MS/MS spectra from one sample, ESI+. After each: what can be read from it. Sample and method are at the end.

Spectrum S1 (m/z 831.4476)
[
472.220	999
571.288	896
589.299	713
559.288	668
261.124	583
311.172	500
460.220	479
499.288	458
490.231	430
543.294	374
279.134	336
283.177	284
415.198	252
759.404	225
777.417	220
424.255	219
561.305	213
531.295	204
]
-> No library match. No confident formula. Mass differences fit 3 H2O to 777.417. It comes off at 2.7 min.

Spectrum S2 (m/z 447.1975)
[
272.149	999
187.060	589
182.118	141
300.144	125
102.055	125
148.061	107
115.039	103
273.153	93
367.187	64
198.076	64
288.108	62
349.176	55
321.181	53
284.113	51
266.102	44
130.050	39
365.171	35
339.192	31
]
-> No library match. Formula candidates: C19H31N2O10+ (93% of fragment height). Assuming C19H31N2O10+: fragments: 367.187 C18H27N2O6+, 349.176 C18H25N2O5+, 321.181 C17H25N2O4+, 300.144 C14H22NO6+, 288.108 C12H18NO7+, 284.113 C13H18NO6+, 272.149 C13H22NO5+, 266.102 C13H16NO5+, 198.076 C9H12NO4+, 187.060 C8H11O5+, 182.118 C10H16NO2+, 148.061 C5H10NO4+, 115.039 C5H7O3+, 102.055 C4H8NO2+. It comes off at 3.2 min.

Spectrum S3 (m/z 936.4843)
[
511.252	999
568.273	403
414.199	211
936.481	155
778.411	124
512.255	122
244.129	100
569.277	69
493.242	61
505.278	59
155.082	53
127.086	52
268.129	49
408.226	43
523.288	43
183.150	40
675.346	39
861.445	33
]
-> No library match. No confident formula. Low-mass fragments fit 155.082 C7H11N2O2+, 127.086 C6H11N2O+. It comes off at 2.2 min.

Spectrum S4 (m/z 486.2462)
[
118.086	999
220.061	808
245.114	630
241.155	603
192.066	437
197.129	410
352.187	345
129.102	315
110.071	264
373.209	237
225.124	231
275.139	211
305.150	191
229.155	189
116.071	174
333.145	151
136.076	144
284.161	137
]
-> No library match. No confident formula. Low-mass fragments fit 136.076 C8H10NO+, 118.086 C5H12NO2+, 116.071 C5H10NO2+, 110.071 C5H8N3+. Possible markers: 110.071 (histidine immonium). It comes off at 2.4 min.

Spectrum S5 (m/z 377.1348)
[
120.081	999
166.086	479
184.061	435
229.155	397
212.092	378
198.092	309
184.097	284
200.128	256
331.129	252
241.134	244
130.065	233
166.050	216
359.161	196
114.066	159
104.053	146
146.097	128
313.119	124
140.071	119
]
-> Tentative composition C18H21N2O7+. (p = 0.56). It comes off at 3.5 min.
Annotated peaks: m/z 331.129 C17H19N2O5+ (CH2O2 lost); m/z 313.119 C17H17N2O4+ (CH2O2 + H2O lost); m/z 241.134 C15H17N2O+; m/z 212.092 C10H14NO4+; m/z 198.092 C13H12NO+; m/z 184.097 C9H14NO3+; m/z 184.061 C8H10NO4+; m/z 166.086 C9H12NO2+; m/z 166.050 C8H8NO3+; m/z 146.097 C10H12N+; m/z 140.071 C7H10NO2+; m/z 130.065 C9H8N+

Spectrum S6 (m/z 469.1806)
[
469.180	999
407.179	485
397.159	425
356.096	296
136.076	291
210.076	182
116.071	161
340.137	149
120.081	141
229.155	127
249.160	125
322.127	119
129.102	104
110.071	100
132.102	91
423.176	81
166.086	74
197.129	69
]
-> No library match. No confident formula. Mass differences fit CH2O2 to 423.176. Low-mass fragments fit 136.076 C8H10NO+, 132.102 C6H14NO2+, 116.071 C5H10NO2+, 110.071 C5H8N3+. Possible markers: 136.076 (tyrosine immonium), 110.071 (histidine immonium). It comes off at 3.2 min.

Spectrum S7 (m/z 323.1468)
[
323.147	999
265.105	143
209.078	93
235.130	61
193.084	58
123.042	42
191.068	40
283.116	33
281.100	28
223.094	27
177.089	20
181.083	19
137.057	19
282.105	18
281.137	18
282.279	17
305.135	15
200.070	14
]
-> Ion C15H24NaO6+, likely [M+Na]+ of C15H24O6; structure open. (p = 0.86). It comes off at 9.7 min.
Annotated peaks: m/z 323.147 precursor; m/z 283.116 C12H20NaO6+ (C3H4 lost); m/z 281.137 C13H22NaO5+ (C2H2O lost); m/z 281.100 C12H18NaO6+ (C3H6 lost); m/z 265.105 C12H18NaO5+ (C3H6O lost); m/z 235.130 C12H20NaO3+ (C3H4O3 lost); m/z 223.094 C10H16NaO4+; m/z 209.078 C9H14NaO4+; m/z 193.084 C9H14NaO3+; m/z 191.068 C9H12NaO3+; m/z 181.083 C8H14NaO3+; m/z 177.089 C9H14NaO2+; m/z 137.057 C6H10NaO2+; m/z 123.042 C5H8NaO2+

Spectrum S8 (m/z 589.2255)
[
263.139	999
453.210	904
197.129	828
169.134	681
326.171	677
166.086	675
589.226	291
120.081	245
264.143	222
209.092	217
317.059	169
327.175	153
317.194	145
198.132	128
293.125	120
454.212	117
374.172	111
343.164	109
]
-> Ion C26H33N6O10+, likely [M+H]+ of C26H32N6O10; structure open. Class: Carboxylic acids and derivatives. This scan alone may not settle the call. (p = 0.85). It comes off at 2.8 min.
Annotated peaks: m/z 589.226 precursor; m/z 453.210 C19H29N6O7+; m/z 374.172 C19H24N3O5+; m/z 326.171 C15H24N3O5+; m/z 317.194 C12H25N6O4+; m/z 293.125 C13H17N4O4+; m/z 263.139 C14H19N2O3+; m/z 209.092 C10H13N2O3+; m/z 197.129 C10H17N2O2+; m/z 169.134 C9H17N2O+; m/z 166.086 C9H12NO2+

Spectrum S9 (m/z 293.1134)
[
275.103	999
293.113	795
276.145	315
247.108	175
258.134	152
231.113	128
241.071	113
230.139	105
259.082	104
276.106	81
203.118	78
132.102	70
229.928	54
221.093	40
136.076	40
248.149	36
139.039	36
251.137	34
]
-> Ion C14H17N2O5+, likely [M+H]+ of C14H16N2O5; structure open. (p = 0.71). It comes off at 0.8 min.
Annotated peaks: m/z 293.113 precursor; m/z 275.103 C14H15N2O4+ (H2O lost); m/z 247.108 C13H15N2O3+ (CH2O2 lost); m/z 231.113 C13H15N2O2+ (CH2O3 lost); m/z 221.093 C11H13N2O3+ (C3H4O2 lost); m/z 203.118 C12H15N2O+ (C2H2O4 lost); m/z 136.076 C8H10NO+

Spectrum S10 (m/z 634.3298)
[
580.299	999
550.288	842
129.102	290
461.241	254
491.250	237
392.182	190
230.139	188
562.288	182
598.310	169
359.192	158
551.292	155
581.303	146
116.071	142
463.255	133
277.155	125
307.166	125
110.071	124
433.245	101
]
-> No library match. Formula candidates: C27H48N5O12+ (100% of fragment height). Mass differences fit 2 H2O to 598.310, 3 H2O to 580.299. Low-mass fragments fit 116.071 C5H10NO2+, 110.071 C5H8N3+. It comes off at 2.0 min.

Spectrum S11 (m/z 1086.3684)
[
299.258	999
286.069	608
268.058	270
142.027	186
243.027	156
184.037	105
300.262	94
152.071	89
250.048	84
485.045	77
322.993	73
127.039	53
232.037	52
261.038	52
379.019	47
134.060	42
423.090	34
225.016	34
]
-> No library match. No confident formula. Low-mass fragments fit 152.071 C8H10NO2+, 127.039 C6H7O3+. It comes off at 6.4 min.

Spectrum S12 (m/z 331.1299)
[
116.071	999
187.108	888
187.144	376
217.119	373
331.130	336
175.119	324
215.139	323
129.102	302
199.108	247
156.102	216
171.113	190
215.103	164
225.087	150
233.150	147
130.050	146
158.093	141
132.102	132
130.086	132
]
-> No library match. No confident formula. Low-mass fragments fit 158.093 C6H12N3O2+, 156.102 C8H14NO2+, 132.102 C6H14NO2+, 130.086 C6H12NO2+, 130.050 C5H8NO3+, 116.071 C5H10NO2+. It comes off at 1.0 min.

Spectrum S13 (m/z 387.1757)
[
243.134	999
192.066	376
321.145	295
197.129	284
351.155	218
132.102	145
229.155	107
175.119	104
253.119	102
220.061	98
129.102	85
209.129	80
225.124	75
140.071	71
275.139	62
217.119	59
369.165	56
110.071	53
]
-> Tentative composition C17H27N2O8+. (p = 0.65). It comes off at 1.7 min.
Annotated peaks: m/z 369.165 C17H25N2O7+ (H2O lost); m/z 351.155 C17H23N2O6+ (2 H2O lost); m/z 321.145 C16H21N2O5+ (CH6O3 lost); m/z 275.139 C15H19N2O3+; m/z 253.119 C12H17N2O4+; m/z 243.134 C11H19N2O4+; m/z 229.155 C11H21N2O3+; m/z 225.124 C11H17N2O3+; m/z 217.119 C9H17N2O4+; m/z 209.129 C11H17N2O2+; m/z 197.129 C10H17N2O2+; m/z 192.066 C10H10NO3+; m/z 140.071 C7H10NO2+; m/z 132.102 C6H14NO2+

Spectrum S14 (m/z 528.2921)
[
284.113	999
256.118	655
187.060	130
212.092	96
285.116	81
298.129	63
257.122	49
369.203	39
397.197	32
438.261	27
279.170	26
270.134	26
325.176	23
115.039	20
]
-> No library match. Formula candidates: C25H42N3O9+ (100% of fragment height). It comes off at 4.4 min.

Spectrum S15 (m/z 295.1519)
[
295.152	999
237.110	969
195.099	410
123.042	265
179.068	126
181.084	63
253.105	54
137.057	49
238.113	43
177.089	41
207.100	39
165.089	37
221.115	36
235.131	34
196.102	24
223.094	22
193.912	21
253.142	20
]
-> Ion C14H24NaO5+, likely [M+Na]+ of C14H24O5; structure open. (p = 0.72). It comes off at 9.7 min.
Annotated peaks: m/z 295.152 precursor; m/z 253.105 C11H18NaO5+ (C3H6 lost); m/z 237.110 C11H18NaO4+ (C3H6O lost); m/z 207.100 C10H16NaO3+ (C4H8O2 lost); m/z 195.099 C9H16NaO3+; m/z 181.084 C8H14NaO3+; m/z 179.068 C8H12NaO3+; m/z 177.089 C9H14NaO2+; m/z 137.057 C6H10NaO2+; m/z 123.042 C5H8NaO2+

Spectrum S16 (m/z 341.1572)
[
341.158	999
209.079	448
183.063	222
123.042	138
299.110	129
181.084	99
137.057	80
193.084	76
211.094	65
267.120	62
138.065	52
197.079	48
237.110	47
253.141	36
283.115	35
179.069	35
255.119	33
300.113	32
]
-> Ion C15H26NaO7+, likely [M+Na]+ of C15H26O7; structure open. (p = 0.71). It comes off at 9.7 min.
Annotated peaks: m/z 341.158 precursor; m/z 299.110 C12H20NaO7+ (C3H6 lost); m/z 283.115 C12H20NaO6+ (C3H6O lost); m/z 267.120 C12H20NaO5+ (C3H6O2 lost); m/z 253.141 C12H22NaO4+ (C3H4O3 lost); m/z 237.110 C11H18NaO4+; m/z 211.094 C9H16NaO4+; m/z 209.079 C9H14NaO4+; m/z 197.079 C8H14NaO4+; m/z 193.084 C9H14NaO3+; m/z 183.063 C7H12NaO4+; m/z 181.084 C8H14NaO3+; m/z 179.069 C8H12NaO3+; m/z 137.057 C6H10NaO2+; m/z 123.042 C5H8NaO2+

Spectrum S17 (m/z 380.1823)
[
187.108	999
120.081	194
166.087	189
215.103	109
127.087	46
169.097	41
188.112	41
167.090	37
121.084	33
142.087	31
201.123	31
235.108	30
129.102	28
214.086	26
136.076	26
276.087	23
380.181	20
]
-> Likely Asp-Val-Phe, CC(C)C(NC(=O)C(N)CC(=O)O)C(=O)NC(Cc1ccccc1)C(=O)O or a close isomer (C18H25N3O6, [M+H]+). Class: Polypeptides. (p = 0.70). It comes off at 2.5 min.
Ranked candidates for C18H25N3O6 [M+H]+: Asp-Val-Phe, CC(C)C(NC(=O)C(N)CC(=O)O)C(=O)NC(Cc1ccccc1)C(=O)O, p=0.70; something else, p=0.30
Annotated peaks: m/z 380.181 precursor; m/z 215.103 C9H15N2O4+; m/z 187.108 C8H15N2O3+; m/z 169.097 C8H13N2O2+; m/z 166.087 C9H12NO2+; m/z 127.087 C6H11N2O+

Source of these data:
Source: Streptomyces sp. BK438
MS platform: Q Exactive
Study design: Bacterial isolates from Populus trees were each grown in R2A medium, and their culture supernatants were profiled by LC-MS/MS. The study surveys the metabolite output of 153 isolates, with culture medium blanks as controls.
Run details: strain: Streptomyces sp. BK438; medium: R2A; method: C18 reverse phase, positive mode, Q Exactive; extract: methanol-water (1:1); material: culture supernatant
Data set: Populus trees 153 microbial isolates
Accession: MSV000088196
